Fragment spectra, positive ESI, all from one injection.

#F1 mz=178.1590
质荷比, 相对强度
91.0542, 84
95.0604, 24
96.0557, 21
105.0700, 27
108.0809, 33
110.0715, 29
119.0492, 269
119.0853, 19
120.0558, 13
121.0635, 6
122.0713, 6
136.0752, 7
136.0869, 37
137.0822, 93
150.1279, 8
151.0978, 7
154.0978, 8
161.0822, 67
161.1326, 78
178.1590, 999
C12H20N+; most likely C12H19N as [M+H]+. No structure assigned. Elutes at 784 s.

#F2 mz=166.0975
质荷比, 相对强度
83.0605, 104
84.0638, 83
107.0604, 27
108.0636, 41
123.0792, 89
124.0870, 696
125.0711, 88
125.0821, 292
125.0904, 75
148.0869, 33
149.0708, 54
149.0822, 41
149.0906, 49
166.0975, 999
C8H12N3O+; most likely C8H11N3O as [M+H]+. No structure assigned. Estimated probability 0.88. Elutes at 785 s.
Peaks: 83.0605 = C4H7N2+ (loss of C4H5NO); 123.0792 = C6H9N3+•; 124.0870 = C6H10N3+ (loss of C2H2O); 125.0711 = C6H9N2O+ (loss of C2H3N); 148.0869 = C8H10N3+ (loss of H2O); 149.0708 = C8H9N2O+ (loss of NH3); 166.0975 = precursor
Candidates for C8H11N3O [M+H]+, with the chance of each: N-(2,5-dimethylpyrimidin-4-yl)acetamide, CC(=O)Nc1nc(C)ncc1C (in silico) (0.09); CC(=O)Nc1cnc(C)nc1C (in silico) (0.04); CC(=O)Nc1nc(C)cnc1C (in silico) (0.04); none of these (0.83)

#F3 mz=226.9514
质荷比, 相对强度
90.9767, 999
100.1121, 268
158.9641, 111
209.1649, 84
Likely inorganic or metal-containing ion. Estimated probability 0.80. Elutes at 786 s.

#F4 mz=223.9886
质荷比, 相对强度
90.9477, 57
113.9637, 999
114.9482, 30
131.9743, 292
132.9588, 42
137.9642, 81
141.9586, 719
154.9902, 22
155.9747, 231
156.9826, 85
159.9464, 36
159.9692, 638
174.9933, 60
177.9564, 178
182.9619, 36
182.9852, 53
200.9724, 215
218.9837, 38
Likely inorganic or metal-containing ion. Estimated probability 0.80. Elutes at 787 s.

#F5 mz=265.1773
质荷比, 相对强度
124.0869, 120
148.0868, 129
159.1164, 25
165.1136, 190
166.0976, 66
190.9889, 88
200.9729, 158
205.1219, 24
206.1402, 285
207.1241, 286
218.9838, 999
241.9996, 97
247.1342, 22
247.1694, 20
Best ion formula, uncertain: C14H26NaO3+. This spectrum alone may not be enough to confirm it. Much of the strong signal is not assigned to this ion. Elutes at 787 s.

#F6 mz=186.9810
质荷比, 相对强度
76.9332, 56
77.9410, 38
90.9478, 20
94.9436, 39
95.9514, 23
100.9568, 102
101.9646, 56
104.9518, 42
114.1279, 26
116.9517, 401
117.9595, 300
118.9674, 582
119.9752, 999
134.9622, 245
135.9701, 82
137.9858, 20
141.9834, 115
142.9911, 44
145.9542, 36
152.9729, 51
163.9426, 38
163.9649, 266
Likely inorganic or metal-containing ion. Estimated probability 0.80. Elutes at 788 s.

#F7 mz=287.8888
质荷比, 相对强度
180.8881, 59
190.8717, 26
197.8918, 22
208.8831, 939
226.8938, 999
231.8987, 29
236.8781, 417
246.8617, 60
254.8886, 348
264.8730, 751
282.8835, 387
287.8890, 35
Likely inorganic or metal-containing ion. Estimated probability 0.80. Elutes at 788 s.

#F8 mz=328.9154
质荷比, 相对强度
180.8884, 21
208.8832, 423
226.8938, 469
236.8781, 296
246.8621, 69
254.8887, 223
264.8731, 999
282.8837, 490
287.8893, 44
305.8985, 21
Likely inorganic or metal-containing ion. Estimated probability 0.80. Elutes at 789 s.

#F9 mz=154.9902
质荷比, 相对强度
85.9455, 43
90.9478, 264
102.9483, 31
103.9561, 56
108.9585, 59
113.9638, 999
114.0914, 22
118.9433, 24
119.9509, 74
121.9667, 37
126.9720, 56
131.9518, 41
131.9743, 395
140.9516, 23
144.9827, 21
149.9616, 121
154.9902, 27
Likely inorganic or metal-containing ion. Estimated probability 0.80. Elutes at 789 s.

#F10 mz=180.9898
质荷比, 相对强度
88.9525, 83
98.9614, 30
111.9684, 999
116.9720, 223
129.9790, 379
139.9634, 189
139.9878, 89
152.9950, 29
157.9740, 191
Likely inorganic or metal-containing ion. Estimated probability 0.80. Elutes at 790 s.

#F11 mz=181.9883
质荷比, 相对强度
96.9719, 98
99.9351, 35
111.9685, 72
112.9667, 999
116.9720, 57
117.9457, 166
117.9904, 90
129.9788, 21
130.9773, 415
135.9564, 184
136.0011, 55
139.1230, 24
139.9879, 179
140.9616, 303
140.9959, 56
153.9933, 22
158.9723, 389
Likely inorganic or metal-containing ion. Estimated probability 0.80. Elutes at 790 s.

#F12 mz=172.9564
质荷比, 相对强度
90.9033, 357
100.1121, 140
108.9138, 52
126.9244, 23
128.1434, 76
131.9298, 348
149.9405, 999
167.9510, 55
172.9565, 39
Likely inorganic or metal-containing ion. Estimated probability 0.80. Elutes at 790 s.

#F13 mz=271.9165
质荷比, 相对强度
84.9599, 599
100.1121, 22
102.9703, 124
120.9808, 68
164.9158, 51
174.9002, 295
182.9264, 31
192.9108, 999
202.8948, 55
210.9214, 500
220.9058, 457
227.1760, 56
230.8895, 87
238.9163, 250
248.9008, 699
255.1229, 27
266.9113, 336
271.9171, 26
Likely inorganic or metal-containing ion. Estimated probability 0.80. Elutes at 791 s.

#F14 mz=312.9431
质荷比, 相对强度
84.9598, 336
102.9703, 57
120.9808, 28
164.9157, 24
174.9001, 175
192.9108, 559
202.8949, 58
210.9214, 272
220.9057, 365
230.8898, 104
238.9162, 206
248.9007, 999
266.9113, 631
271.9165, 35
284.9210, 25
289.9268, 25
Likely inorganic or metal-containing ion. Estimated probability 0.80. Elutes at 791 s.

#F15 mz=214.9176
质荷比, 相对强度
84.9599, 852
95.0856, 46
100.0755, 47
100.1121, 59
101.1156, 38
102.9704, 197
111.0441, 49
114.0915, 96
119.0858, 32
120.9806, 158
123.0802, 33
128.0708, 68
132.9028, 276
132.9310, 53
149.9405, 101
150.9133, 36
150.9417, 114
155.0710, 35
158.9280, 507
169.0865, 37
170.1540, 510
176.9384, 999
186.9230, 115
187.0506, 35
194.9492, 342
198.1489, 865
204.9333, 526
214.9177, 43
Likely inorganic or metal-containing ion. A better scan would help confirm this. Estimated probability 0.78. Elutes at 792 s.

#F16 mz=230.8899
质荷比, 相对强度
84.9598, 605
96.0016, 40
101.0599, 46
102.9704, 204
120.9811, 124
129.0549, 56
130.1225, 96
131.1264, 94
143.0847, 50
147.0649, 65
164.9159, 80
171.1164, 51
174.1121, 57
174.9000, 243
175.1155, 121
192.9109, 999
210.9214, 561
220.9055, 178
Likely inorganic or metal-containing ion. Estimated probability 0.80. Elutes at 793 s.

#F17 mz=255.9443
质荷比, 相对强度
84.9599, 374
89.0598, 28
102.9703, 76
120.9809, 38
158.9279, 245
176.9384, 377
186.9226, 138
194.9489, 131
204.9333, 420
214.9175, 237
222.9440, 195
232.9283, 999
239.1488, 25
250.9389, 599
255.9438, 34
Likely inorganic or metal-containing ion. Estimated probability 0.80. Elutes at 794 s.

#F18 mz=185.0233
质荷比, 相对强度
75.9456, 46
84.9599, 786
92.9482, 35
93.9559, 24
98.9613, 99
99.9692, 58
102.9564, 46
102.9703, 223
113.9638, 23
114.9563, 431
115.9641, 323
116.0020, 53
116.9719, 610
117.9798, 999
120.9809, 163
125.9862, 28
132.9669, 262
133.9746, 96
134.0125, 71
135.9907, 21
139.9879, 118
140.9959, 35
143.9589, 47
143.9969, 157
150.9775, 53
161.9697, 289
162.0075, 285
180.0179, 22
Likely inorganic or metal-containing ion. Estimated probability 0.80. Elutes at 795 s.

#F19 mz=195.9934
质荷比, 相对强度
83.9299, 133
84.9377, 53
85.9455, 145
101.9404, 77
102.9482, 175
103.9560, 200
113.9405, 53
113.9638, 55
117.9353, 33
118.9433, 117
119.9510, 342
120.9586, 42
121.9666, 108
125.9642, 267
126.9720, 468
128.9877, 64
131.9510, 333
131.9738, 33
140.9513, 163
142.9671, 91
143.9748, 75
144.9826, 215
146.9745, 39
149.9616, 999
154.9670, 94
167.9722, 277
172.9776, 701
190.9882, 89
Likely inorganic or metal-containing ion. Estimated probability 0.80. Elutes at 796 s.

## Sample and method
Source given for the study: environmental samples
Instrument: Q Exactive
Study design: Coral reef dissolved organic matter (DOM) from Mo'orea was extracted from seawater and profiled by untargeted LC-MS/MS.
Material: seawater DOM (PPL extract)
Setting: coral reef, Mo'orea
Method: Q Exactive LC-MS/MS, PPL extract
Dataset: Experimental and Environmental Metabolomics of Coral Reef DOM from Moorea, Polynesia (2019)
